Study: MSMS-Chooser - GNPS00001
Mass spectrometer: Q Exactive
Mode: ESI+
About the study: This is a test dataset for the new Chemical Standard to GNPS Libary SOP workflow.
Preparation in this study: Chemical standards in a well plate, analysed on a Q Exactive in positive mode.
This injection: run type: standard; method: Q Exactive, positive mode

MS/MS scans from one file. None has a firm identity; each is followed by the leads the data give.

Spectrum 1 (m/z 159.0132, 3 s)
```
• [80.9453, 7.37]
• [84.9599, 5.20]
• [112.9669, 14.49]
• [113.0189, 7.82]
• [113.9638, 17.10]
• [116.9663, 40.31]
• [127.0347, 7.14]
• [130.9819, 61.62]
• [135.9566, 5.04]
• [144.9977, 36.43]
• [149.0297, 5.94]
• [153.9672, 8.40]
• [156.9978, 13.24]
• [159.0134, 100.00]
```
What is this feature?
Reads as inorganic or metal-containing ion. Confidence 0.80.

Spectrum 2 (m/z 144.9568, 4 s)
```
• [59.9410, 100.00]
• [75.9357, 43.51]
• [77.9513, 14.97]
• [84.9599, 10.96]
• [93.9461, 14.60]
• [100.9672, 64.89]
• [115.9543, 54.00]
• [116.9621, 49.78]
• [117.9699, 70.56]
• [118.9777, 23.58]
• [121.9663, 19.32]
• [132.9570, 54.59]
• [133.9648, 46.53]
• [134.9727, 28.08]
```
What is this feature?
Reads as inorganic or metal-containing ion. Confidence 0.80.

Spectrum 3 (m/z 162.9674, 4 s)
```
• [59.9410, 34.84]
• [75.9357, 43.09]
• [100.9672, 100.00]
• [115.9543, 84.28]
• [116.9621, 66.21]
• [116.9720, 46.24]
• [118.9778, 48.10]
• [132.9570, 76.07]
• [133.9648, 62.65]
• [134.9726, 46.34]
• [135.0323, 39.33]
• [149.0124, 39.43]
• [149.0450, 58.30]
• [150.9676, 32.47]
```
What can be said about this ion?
Reads as inorganic or metal-containing ion. Confidence 0.80.

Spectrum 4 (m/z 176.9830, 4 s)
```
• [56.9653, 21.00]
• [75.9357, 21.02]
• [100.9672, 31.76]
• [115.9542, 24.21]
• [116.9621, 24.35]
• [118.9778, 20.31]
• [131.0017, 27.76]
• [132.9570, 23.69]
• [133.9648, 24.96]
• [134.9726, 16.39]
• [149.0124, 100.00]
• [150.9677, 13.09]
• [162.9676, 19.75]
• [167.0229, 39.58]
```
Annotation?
Reads as inorganic or metal-containing ion. Confidence 0.80.

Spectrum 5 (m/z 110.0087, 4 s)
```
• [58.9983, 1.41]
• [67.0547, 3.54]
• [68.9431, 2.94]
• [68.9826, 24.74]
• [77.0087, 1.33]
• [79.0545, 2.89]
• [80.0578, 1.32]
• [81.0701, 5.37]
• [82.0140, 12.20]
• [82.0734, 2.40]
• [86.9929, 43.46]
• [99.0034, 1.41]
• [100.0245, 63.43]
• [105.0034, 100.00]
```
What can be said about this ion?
Reads as magnesium adduct ion (MgC3H4NO2+). Confidence 0.97.

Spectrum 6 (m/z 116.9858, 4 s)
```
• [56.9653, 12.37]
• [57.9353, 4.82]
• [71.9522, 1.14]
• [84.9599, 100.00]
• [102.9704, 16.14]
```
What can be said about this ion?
Reads as inorganic or metal-containing ion. Confidence 0.80.

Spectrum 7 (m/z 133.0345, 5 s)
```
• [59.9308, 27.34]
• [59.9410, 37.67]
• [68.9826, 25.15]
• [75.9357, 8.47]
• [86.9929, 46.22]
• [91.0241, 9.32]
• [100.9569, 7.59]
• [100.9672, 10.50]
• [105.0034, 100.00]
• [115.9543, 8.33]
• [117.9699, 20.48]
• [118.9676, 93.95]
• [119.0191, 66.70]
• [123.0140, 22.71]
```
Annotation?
Reads as magnesium adduct ion (MgC3H9O4+). Confidence 0.81.

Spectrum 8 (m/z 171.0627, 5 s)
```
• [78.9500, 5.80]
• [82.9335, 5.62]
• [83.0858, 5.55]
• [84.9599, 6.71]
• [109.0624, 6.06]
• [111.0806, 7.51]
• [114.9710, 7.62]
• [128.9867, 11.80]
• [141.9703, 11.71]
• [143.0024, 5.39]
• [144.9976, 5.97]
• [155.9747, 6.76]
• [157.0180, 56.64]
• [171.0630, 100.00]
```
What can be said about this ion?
The ion is C6H12NaO4+. This ion alone may not settle the call.

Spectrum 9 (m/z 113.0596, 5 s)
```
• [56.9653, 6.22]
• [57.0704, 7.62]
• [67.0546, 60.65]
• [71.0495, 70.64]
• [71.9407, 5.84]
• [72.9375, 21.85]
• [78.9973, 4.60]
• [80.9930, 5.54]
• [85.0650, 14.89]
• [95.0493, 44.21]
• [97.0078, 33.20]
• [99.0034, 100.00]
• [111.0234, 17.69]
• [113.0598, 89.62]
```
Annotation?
Likely formula C6H8O2 ([M+H]+, ion C6H9O2+). Confidence 0.90.
Ranked candidates for C6H8O2 [M+H]+: 3-Methyl-1,2-cyclopentanedione, CC1CCC(=O)C1=O, p=6%; 3,5-dimethyl-2,5-dihydrofuran-2-one, CC1=CC(C)OC1=O, p=5%; 4-methyl-3-methylideneoxolan-2-one, C=C1C(=O)OCC1C, p=3%; 5,5-Dimethyl-2(5H)-furanone, CC1(C)C=CC(=O)O1, p=3%; not listed, p=83%
Fragment ions: 113.0598 precursor; 95.0493 C6H7O+ (H2O lost); 85.0650 C5H9O+ (CO lost); 71.0495 C4H7O+ (C2H2O lost); 67.0546 C5H7+ (CH2O2 lost); 57.0704 C4H9+ (C2O2 lost)

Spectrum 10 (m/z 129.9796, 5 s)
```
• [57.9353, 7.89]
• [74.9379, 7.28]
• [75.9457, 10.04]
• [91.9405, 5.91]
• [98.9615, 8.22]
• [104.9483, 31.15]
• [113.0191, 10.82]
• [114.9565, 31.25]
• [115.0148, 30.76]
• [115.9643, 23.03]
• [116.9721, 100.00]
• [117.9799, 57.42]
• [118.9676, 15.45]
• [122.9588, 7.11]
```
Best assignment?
Reads as inorganic or metal-containing ion. Confidence 0.80.

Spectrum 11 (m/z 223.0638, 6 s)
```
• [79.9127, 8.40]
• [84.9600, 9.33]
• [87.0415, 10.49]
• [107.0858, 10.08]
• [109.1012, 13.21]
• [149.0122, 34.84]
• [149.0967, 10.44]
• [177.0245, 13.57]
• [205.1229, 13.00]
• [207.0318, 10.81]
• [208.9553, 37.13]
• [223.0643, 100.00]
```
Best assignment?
Low-mass fragments fit 107.0858 C8H11+. No confident formula. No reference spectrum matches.

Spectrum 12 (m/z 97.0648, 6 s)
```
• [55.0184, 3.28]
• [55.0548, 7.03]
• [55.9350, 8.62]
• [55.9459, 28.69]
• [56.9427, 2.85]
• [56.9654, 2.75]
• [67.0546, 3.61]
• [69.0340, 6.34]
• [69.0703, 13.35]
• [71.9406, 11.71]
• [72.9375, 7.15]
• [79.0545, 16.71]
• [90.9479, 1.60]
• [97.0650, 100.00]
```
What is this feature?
The ion is C6H9O+.

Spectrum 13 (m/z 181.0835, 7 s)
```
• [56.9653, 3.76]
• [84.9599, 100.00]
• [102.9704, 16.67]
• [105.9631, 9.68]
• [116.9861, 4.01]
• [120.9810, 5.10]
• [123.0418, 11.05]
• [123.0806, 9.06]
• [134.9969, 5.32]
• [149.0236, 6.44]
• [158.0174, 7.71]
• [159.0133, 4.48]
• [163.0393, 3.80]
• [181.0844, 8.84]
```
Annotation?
Best ion formula, uncertain: C8H14NaO3+. The call may need more than this one scan. Much of the strong signal is not assigned to this ion.

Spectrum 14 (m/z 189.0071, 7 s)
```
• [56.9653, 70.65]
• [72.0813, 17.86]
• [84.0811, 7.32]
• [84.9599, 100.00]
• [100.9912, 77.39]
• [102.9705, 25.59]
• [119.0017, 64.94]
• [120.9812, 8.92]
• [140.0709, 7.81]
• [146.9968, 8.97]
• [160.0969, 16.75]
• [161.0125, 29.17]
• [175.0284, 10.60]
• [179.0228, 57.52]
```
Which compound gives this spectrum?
Reads as calcium adduct ion (CaC5H9O5+). Confidence 0.97.

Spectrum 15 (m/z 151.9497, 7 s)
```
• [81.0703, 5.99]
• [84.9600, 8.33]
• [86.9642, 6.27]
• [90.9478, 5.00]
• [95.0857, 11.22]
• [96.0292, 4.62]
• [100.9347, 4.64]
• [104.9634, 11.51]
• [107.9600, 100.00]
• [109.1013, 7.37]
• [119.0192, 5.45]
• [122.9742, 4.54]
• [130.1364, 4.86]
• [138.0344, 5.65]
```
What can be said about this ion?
Neutral losses: CO2 to 107.9600. No confident formula. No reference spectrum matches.

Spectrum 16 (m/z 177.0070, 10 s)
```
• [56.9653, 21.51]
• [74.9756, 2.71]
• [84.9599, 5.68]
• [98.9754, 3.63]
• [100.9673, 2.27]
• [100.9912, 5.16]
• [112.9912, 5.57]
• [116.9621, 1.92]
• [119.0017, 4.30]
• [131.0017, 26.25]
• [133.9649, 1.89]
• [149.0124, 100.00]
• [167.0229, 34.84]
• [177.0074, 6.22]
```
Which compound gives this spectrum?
Reads as calcium adduct ion (CaC4H9O5+). Confidence 0.97.

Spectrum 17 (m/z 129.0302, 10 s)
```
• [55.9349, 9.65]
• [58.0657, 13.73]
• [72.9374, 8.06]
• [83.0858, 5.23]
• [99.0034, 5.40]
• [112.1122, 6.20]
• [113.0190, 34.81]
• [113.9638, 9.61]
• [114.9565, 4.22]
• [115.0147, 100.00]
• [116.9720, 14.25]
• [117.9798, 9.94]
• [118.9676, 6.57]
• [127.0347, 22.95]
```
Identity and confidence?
No confident formula. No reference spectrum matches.

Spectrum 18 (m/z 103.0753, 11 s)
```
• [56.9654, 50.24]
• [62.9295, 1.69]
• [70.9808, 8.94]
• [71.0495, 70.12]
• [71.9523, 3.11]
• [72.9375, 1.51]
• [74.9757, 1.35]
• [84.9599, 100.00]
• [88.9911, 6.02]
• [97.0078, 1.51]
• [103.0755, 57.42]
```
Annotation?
Likely formula C5H10O2 ([M+H]+, ion C5H11O2+). Much of the strong signal is not assigned to this ion.

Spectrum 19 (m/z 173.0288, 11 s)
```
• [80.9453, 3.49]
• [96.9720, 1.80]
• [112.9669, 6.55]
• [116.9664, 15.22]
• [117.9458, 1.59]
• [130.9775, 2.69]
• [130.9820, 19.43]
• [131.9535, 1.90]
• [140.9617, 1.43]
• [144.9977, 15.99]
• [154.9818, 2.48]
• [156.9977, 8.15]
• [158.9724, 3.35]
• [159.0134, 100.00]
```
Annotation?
Reads as magnesium adduct ion (MgC4H6N4ONa+). Confidence 0.83.

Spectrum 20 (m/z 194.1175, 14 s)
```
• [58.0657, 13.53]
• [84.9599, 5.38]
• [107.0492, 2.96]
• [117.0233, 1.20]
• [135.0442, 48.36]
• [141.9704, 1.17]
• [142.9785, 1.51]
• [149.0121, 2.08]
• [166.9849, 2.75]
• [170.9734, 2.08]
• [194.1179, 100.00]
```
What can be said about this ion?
Tentatively (4-carboxyphenyl)methyl-trimethylazanium, C[N+](C)(C)Cc1ccc(C(=O)O)cc1 (C11H16NO2, [M]+). Confidence 0.56.
Ranked candidates for C11H16NO2 [M]+: (4-carboxyphenyl)methyl-trimethylazanium, C[N+](C)(C)Cc1ccc(C(=O)O)cc1, p=56%; (3-carboxyphenyl)methyl-trimethylazanium, C[N+](C)(C)Cc1cccc(C(=O)O)c1, p=6%; not listed, p=38%
Fragment ions: 194.1179 precursor; 135.0442 C8H7O2+ (C3H9N lost); 107.0492 C7H7O+ (C4H9NO lost); 58.0657 C3H8N+ (C8H8O2 lost)

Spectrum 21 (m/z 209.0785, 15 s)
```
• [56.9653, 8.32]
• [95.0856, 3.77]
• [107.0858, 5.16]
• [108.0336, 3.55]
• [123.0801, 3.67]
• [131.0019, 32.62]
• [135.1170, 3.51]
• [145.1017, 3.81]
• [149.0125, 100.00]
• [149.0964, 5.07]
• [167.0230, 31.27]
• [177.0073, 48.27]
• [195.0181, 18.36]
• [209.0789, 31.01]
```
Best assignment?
Low-mass fragments fit 107.0858 C8H11+. No confident formula. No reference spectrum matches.

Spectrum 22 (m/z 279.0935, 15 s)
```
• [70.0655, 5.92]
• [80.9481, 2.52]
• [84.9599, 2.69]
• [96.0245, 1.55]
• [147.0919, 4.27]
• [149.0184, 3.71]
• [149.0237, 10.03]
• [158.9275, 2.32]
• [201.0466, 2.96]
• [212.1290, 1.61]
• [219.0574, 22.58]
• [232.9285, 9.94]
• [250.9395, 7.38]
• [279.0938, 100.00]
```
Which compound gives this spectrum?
Neutral losses: C6H6 to 201.0466. Low-mass fragments fit 147.0919 C9H11N2+, 70.0655 C4H8N+. Commonly read as 70.0655 (proline immonium), though other structures fit. No confident formula. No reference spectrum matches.

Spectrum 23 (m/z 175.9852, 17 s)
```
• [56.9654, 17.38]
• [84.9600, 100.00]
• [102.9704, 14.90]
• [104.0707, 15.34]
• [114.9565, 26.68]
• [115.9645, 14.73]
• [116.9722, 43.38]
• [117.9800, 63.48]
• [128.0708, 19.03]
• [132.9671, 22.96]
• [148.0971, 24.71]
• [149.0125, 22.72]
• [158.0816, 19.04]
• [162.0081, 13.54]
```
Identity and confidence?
Reads as inorganic or metal-containing ion. Confidence 0.80.
